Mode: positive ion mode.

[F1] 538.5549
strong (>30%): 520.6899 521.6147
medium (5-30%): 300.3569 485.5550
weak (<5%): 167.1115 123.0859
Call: Ion formula C35H72NO2+; adduct and structure open. A better scan would help confirm this. Some main peaks are unassigned, so the spectrum may be mixed. tR 62.6 min.

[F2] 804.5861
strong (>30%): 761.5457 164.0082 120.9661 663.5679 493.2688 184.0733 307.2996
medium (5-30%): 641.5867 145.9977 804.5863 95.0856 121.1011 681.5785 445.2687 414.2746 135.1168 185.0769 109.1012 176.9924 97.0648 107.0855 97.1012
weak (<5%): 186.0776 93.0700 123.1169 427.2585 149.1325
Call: Tentative composition C45H84NNaO7P+. Likely class: Glycerophospholipids. Confidence 0.74. tR 62.6 min.
Peak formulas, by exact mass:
93.0700 C7H9+
95.0856 C7H11+
97.0648 C6H9O+
97.1012 C7H13+
107.0855 C8H11+
109.1012 C8H13+
121.1011 C9H13+
135.1168 C10H15+
145.9977 C2H6NNaO3P+
164.0082 C2H8NNaO4P+
176.9924 C3H7NaO5P+
307.2996 C21H39O+
493.2688 C25H43NaO6P+
663.5679 C43H76NaO3+
761.5457 C43H79NaO7P+ (loss of C2H5N)
804.5863 C45H84NNaO7P+ (precursor)

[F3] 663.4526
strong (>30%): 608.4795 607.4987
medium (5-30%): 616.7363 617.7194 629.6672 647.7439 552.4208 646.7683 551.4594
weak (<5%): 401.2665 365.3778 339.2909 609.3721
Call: Tentative composition C42H64O4P+. A better scan would help confirm this. Some main peaks are unassigned, so the spectrum may be mixed. tR 62.5 min.

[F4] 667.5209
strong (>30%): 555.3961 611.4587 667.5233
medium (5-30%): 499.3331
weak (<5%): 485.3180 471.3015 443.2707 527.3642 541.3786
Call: Tentative composition C43H72O3P+. Confidence 0.51. tR 62.7 min.
Peak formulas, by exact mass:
471.3015 C29H44O3P+
485.3180 C30H46O3P+
499.3331 C31H48O3P+
555.3961 C35H56O3P+
611.4587 C39H64O3P+ (loss of C4H8)
667.5233 C43H72O3P+ (precursor)

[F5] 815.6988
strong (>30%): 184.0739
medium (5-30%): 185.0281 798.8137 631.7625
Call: C47H96N2O6P+; most likely C47H95N2O6P as [M+H]+. No structure assigned. Likely class: Sphingolipids. Confidence 0.89. tR 62.4 min.
Peak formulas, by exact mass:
184.0739 C5H15NO4P+

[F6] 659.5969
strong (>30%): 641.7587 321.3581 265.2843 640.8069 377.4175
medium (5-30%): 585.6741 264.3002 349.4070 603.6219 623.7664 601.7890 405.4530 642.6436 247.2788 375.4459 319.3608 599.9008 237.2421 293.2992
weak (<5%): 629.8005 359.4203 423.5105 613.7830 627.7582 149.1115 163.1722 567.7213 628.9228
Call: Ion formula C43H79O4+; adduct and structure open. A better scan would help confirm this. Some main peaks are unassigned, so the spectrum may be mixed. tR 62.4 min.

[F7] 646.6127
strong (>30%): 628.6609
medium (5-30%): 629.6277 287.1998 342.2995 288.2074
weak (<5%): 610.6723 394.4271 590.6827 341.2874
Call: Ion formula C42H80NO3+; adduct and structure open. A better scan would help confirm this. Some main peaks are unassigned, so the spectrum may be mixed. tR 62.7 min.

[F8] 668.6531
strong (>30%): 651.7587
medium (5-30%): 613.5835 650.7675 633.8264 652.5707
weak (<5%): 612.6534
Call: Ion formula C42H86NO4+; adduct and structure open. A better scan would help confirm this. Some main peaks are unassigned, so the spectrum may be mixed. tR 63.0 min.

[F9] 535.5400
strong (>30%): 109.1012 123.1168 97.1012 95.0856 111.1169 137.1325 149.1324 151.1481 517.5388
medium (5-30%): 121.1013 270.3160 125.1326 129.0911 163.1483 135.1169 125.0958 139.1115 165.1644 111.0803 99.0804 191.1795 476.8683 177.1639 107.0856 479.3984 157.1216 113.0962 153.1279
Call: Small ions: 165.1644 C12H21+, 163.1483 C12H19+, 153.1279 C10H17O+, 151.1481 C11H19+, 149.1324 C11H17+, 137.1325 C10H17+, 135.1169 C10H15+, 125.1326 C9H17+, 123.1168 C9H15+, 121.1013 C9H13+, 111.1169 C8H15+, 109.1012 C8H13+, 107.0856 C8H11+, 97.1012 C7H13+, 95.0856 C7H11+. Candidate ion formulas, none certain: C36H71O2+ 0.28. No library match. tR 62.5 min.

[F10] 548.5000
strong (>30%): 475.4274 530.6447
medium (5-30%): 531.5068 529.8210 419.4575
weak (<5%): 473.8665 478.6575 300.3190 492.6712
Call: Tentative composition C35H66NO3+. A better scan would help confirm this. tR 62.9 min.

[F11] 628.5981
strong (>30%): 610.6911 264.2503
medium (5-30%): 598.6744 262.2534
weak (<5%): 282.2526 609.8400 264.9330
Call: Ion formula C42H78NO2+; adduct and structure open. A better scan would help confirm this. Some main peaks are unassigned, so the spectrum may be mixed. tR 62.7 min.

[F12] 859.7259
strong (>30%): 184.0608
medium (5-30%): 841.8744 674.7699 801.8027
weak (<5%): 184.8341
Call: Probably SM 44:1;O3, C49H99N2O7P, as [M+H]+. A better scan would help confirm this. Confidence 0.76. tR 62.4 min.
Peak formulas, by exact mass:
184.0608 C8H10NO4+

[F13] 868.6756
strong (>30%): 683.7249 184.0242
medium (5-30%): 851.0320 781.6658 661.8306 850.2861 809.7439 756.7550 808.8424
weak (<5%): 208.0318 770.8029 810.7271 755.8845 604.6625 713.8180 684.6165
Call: Tentative composition C50H95NO8P+. A better scan would help confirm this. tR 62.5 min.

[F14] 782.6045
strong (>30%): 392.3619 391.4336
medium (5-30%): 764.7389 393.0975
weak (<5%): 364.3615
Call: Probably PE 40:2, C45H86NO8P, as [M+H-H2O]+. Confidence 0.74. tR 62.6 min.

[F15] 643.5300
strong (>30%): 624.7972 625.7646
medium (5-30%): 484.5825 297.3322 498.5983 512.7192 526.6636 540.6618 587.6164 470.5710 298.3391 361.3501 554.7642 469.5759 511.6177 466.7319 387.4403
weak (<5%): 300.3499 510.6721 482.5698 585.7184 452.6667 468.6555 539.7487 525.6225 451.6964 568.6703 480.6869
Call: Tentative composition C39H72NaO5+. A better scan would help confirm this. tR 62.4 min.

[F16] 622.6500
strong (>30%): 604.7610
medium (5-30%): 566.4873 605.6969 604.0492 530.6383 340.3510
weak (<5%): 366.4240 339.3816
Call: Likely inorganic or metal-containing ion. A better scan would help confirm this. Confidence 0.77. tR 62.5 min.

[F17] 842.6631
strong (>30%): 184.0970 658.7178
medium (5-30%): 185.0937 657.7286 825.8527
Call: Tentative composition C48H93NO8P+. A better scan would help confirm this. Confidence 0.66. tR 62.9 min.
Peak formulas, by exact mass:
184.0970 C9H14NO3+
185.0937 C6H18O4P+
657.7286 C47H93+
658.7178 C46H92N+

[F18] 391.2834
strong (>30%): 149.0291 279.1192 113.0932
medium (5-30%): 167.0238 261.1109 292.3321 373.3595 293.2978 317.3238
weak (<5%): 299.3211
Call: Tentative composition C24H39O4+. A better scan would help confirm this. Some main peaks are unassigned, so the spectrum may be mixed. tR 62.5 min.

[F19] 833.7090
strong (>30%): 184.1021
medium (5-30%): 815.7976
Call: C47H98N2O7P+; most likely C47H97N2O7P as [M+H]+. No structure assigned. A better scan would help confirm this. Confidence 0.83. tR 62.5 min.

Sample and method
Sample origin: Homo sapiens
Mass spectrometer: LTQ Orbitrap Velos
Method: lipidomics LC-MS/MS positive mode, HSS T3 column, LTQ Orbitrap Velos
Treatment: mock infection
Time: 0 h
Material: primary human airway epithelial cells
Dataset: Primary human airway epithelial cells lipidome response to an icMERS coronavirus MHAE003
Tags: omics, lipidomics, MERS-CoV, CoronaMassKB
